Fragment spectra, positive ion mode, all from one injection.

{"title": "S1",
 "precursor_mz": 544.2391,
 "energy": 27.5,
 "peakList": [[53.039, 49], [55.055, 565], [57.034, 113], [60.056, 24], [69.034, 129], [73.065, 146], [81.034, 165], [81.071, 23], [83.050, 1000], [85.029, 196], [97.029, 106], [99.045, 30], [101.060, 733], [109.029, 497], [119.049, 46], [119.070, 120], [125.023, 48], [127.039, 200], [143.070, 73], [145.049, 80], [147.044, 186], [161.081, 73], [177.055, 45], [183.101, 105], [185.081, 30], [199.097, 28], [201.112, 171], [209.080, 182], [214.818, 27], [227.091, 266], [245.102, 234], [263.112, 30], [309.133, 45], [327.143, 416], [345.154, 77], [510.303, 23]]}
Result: Tentative composition C25H38NO12+. Estimated probability 0.60.

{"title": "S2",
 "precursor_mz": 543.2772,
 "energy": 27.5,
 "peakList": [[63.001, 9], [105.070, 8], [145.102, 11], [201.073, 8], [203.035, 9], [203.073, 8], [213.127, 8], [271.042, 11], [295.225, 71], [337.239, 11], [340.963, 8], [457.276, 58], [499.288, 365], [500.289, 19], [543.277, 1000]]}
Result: Losses from the precursor: CO2 to 499.288, C3H2O3 to 457.276. No formula scored well. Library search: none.

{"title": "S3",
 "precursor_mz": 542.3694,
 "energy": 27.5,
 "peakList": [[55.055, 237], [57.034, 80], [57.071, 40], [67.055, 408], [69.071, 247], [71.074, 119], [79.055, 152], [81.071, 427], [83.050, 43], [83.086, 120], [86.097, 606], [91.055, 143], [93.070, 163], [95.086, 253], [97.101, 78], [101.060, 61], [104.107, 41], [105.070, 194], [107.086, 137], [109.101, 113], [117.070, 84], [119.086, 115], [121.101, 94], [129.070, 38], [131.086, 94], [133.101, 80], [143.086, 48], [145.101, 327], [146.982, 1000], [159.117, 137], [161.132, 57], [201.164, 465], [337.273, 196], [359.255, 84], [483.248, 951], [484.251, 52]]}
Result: Low-mass fragments fit 145.101 C11H13+, 105.070 C8H9+, 95.086 C7H11+, 86.097 C5H12N+, 81.071 C6H9+. No formula scored well. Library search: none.

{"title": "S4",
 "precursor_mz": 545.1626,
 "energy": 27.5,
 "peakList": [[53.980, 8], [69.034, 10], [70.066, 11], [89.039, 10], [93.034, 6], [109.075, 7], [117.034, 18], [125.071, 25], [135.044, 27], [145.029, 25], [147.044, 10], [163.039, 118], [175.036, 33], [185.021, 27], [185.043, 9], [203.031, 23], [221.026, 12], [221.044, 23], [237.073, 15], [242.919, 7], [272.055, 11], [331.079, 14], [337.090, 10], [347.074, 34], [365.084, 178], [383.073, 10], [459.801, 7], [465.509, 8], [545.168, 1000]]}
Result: Low-mass fragments fit 125.071 C6H9N2O+, 89.039 C7H5+. No formula scored well. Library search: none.

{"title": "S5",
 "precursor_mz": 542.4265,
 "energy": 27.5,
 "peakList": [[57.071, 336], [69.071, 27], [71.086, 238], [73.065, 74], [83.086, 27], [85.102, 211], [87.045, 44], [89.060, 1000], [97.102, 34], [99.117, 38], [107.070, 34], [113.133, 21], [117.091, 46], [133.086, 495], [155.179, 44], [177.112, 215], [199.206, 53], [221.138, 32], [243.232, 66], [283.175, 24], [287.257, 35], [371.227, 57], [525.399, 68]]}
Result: Fragment formulas: 177.112 C8H17O4+, 133.086 C6H13O3+, 89.060 C4H9O2+, 85.102 C6H13+, 71.086 C5H11+, 57.071 C4H9+. [M+NH4]+ of C27H56O9; a weak lead is CCCCCCCCCCCOCCOCCOCCOCCOCCOCCOCCOCCO or something close to it. Class: Organooxygen compounds. Estimated probability 0.60.
Ranked candidates for C27H56O9 [M+NH4]+: 60% CCCCCCCCCCCOCCOCCOCCOCCOCCOCCOCCOCCO; 40% none of these

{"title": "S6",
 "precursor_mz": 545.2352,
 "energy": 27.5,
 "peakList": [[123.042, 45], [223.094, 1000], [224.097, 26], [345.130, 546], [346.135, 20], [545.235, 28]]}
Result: No formula scored well. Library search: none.

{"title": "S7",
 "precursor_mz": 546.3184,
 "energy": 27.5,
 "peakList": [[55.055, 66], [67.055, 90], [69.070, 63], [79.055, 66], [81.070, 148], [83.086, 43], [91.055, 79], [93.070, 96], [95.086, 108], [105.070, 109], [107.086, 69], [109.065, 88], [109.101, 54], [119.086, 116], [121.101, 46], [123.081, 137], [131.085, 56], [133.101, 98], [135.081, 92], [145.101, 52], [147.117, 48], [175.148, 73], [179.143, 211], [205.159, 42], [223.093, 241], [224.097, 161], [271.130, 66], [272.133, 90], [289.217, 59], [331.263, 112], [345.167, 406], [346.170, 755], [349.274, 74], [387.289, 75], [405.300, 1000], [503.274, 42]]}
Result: Losses from the precursor: C2H8NO4P to 405.300. Tentative composition C27H49NO8P+. Estimated probability 0.58.

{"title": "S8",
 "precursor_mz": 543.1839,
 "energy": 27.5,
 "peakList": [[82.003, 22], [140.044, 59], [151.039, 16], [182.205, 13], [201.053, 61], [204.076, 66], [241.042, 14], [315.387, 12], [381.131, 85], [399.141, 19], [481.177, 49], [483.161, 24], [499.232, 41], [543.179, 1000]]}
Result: Losses from the precursor: C6H10O5 to 381.131. Low-mass fragments fit 151.039 C8H7O3+. No formula scored well. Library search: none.

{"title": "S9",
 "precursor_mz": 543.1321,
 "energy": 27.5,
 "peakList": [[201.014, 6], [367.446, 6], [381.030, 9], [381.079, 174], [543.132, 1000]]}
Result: Losses from the precursor: C6H10O5 to 381.079. Tentative composition C21H28NaO15+. Estimated probability 0.71.

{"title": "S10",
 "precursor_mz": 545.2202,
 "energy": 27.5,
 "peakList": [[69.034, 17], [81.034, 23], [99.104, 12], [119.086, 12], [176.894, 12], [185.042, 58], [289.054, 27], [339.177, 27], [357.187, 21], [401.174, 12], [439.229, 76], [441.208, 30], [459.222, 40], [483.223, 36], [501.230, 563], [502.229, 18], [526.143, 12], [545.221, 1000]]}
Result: Losses from the precursor: CO2 to 501.230. No formula scored well. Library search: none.

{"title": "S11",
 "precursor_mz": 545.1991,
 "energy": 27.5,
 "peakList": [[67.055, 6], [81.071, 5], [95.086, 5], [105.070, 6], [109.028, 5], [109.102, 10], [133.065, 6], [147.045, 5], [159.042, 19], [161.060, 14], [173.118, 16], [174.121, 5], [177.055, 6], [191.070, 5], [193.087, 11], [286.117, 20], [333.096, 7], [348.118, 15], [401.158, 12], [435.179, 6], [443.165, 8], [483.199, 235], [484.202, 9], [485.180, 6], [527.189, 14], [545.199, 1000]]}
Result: Fragment formulas: 527.189 C26H32NaO10+, 483.199 C25H32NaO8+, 401.158 C20H26NaO7+, 173.118 C9H17O3+, 161.060 C10H9O2+, 159.042 C8H8NaO2+. Ion C26H34NaO11+, likely [M+Na]+ of C26H34O11; structure open. Estimated probability 0.89.

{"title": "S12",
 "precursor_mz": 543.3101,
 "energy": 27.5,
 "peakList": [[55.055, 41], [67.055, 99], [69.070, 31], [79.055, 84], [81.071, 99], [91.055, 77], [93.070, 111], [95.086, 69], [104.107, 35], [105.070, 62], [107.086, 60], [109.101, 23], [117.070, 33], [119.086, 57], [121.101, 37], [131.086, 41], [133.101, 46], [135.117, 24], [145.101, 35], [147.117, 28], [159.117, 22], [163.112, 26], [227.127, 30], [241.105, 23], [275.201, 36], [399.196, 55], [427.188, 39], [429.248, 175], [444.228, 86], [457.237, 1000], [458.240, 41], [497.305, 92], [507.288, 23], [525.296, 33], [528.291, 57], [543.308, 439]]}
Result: Low-mass fragments fit 107.086 C8H11+, 105.070 C8H9+, 95.086 C7H11+, 93.070 C7H9+, 91.055 C7H7+. No formula scored well. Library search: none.

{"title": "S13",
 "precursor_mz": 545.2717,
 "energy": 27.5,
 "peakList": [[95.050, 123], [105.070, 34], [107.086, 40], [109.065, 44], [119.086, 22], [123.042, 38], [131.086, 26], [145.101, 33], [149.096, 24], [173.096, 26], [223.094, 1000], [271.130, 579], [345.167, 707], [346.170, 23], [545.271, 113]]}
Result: Fragment formulas: 345.167 C18H26NaO5+, 271.130 C15H20NaO3+, 223.094 C10H16NaO4+, 109.065 C7H9O+, 107.086 C8H11+, 95.050 C6H7O+. Tentative composition C28H42NaO9+. Estimated probability 0.56.

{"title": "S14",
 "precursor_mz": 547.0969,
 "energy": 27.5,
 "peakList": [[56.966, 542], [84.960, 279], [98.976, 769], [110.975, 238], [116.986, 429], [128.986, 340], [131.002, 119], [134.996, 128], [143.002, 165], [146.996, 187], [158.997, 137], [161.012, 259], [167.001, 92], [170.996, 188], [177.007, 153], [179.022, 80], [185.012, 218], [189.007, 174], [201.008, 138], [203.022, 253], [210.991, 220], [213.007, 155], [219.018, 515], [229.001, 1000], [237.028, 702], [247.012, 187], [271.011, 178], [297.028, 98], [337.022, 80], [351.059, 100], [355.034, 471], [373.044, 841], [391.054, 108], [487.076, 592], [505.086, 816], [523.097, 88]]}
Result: Losses from the precursor: C2H2O to 505.086, C2H4O2 to 487.076. No formula scored well. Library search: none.

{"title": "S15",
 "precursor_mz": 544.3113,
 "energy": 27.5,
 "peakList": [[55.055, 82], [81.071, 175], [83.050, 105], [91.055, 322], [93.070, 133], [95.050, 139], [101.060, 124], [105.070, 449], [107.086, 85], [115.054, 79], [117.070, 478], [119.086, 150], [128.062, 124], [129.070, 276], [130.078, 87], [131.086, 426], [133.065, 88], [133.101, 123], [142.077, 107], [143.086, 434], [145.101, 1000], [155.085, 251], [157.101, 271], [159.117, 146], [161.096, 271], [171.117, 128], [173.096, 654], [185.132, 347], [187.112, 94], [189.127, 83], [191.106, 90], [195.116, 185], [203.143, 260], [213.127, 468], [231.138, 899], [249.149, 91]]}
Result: Peaks explained: 231.138 C15H19O2+, 145.101 C11H13+. Tentative composition C27H46NO10+. Estimated probability 0.84.
